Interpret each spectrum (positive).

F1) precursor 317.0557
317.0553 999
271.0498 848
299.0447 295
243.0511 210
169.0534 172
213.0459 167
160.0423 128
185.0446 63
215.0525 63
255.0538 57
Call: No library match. Tentative formulas, best first: C10H13N4O6S+, score 0.17. Precursor loses H2O to 299.0447, CH2O2 to 271.0498. Retention time: 61.2 min.

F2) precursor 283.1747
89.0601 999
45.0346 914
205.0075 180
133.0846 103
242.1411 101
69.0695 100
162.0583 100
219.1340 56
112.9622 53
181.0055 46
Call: [M+H]+ of C12H26O7; best candidate, uncertain: Hexaethylene glycol, OCCOCCOCCOCCOCCOCCO. Retention time: 61.2 min.
Candidates for C12H26O7 [M+H]+, with the chance of each: 66% Hexaethylene glycol, OCCOCCOCCOCCOCCOCCO; 34% none of these
Peak formulas, by exact mass: 45.0346: C2H5O+; 69.0695: C5H9+; 89.0601: C4H9O2+; 133.0846: C6H13O3+

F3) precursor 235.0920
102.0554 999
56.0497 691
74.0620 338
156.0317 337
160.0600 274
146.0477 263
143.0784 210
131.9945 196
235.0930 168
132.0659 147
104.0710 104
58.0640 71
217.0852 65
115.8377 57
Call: [M+H]+ of C8H14N2O6; best candidate, uncertain: Ethylenediaminetriacetic acid, O=C(O)CNCCN(CC(=O)O)CC(=O)O. Class: Carboxylic acids and derivatives. Retention time: 61.2 min.
Candidates for C8H14N2O6 [M+H]+, with the chance of each: 66% Ethylenediaminetriacetic acid, O=C(O)CNCCN(CC(=O)O)CC(=O)O; 34% none of these
Peak formulas, by exact mass: 56.0497: C3H6N+; 58.0640: C3H8N+; 102.0554: C4H8NO2+; 104.0710: C4H10NO2+; 132.0659: C5H10NO3+; 160.0600: C6H10NO4+; 235.0930: precursor

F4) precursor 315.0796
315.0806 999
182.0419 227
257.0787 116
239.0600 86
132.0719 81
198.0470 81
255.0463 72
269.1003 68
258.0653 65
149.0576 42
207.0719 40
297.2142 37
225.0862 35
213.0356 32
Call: Likely EDTA, O=C(O)CN(CCN(CC(=O)O)CC(=O)O)CC(=O)O (C10H16N2O8, [M+Na]+). Retention time: 61.3 min.
Candidates for C10H16N2O8 [M+Na]+, with the chance of each: 71% EDTA, O=C(O)CN(CCN(CC(=O)O)CC(=O)O)CC(=O)O; 29% none of these
Peak formulas, by exact mass: 149.0576: C7H10NaO2+; 182.0419: C6H9NNaO4+; 255.0463: C9H12NaO7+; 257.0787: C10H13N2O6+; 315.0806: precursor

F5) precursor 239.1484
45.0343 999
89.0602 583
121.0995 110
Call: Likely pentaethylene glycol, OCCOCCOCCOCCOCCO (C10H22O6, [M+H]+). Retention time: 61.2 min.
Candidates for C10H22O6 [M+H]+, with the chance of each: 82% pentaethylene glycol, OCCOCCOCCOCCOCCO; 18% none of these
Peak formulas, by exact mass: 45.0343: C2H5O+; 89.0602: C4H9O2+ (piece *CCOCCO)

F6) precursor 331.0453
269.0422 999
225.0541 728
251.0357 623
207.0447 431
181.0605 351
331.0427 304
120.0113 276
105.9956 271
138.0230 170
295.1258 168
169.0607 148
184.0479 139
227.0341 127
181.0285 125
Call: Tentative composition C16H11O8+. A better scan would help confirm this. Retention time: 61.4 min.
Candidates for C16H10O8 [M+H]+, with the chance of each: 14% 2-(2,6-dicarboxyphenyl)benzene-1,3-dicarboxylic acid, O=C(O)c1cccc(C(=O)O)c1-c1c(C(=O)O)cccc1C(=O)O; 5% 2-(2,5-dicarboxyphenyl)benzene-1,3-dicarboxylic acid, O=C(O)c1ccc(C(=O)O)c(-c2c(C(=O)O)cccc2C(=O)O)c1; 4% 5-phenylbenzene-1,2,3,4-tetracarboxylic acid, O=C(O)c1cc(-c2ccccc2)c(C(=O)O)c(C(=O)O)c1C(=O)O; 77% none of these
Peak formulas, by exact mass: 225.0541: C14H9O3+; 227.0341: C13H7O4+; 269.0422: C15H9O5+; 331.0427: precursor

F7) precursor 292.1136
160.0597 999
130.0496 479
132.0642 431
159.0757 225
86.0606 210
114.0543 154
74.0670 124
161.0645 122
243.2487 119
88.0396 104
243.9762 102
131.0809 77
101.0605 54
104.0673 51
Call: [M+H]+ of C10H17N3O7; best candidate, uncertain: NC(=O)CN(CCN(CC(=O)O)CC(=O)O)CC(=O)O. Class: Carboxylic acids and derivatives. Retention time: 61.1 min.
Candidates for C10H17N3O7 [M+H]+, with the chance of each: 64% NC(=O)CN(CCN(CC(=O)O)CC(=O)O)CC(=O)O; 36% none of these
Peak formulas, by exact mass: 86.0606: C4H8NO+; 88.0396: C3H6NO2+; 101.0605: C5H9O2+; 114.0543: C5H8NO2+; 130.0496: C5H8NO3+; 131.0809: C5H11N2O2+; 132.0642: C5H10NO3+; 159.0757: C6H11N2O3+; 160.0597: C6H10NO4+

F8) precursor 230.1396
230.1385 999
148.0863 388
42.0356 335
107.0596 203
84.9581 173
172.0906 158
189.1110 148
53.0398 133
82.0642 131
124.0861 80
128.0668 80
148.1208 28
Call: The ion is C12H16N5+. A better scan would help confirm this. Retention time: 61.4 min.
Peak formulas, by exact mass: 53.0398: C4H5+; 82.0642: C5H8N+; 107.0596: C6H7N2+; 124.0861: C6H10N3+; 148.0863: C8H10N3+; 230.1385: precursor

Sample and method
Source: Homo sapiens
Acquired on: 6545 Q-TOF LC/MS
Dose: 10 uL injection
Title: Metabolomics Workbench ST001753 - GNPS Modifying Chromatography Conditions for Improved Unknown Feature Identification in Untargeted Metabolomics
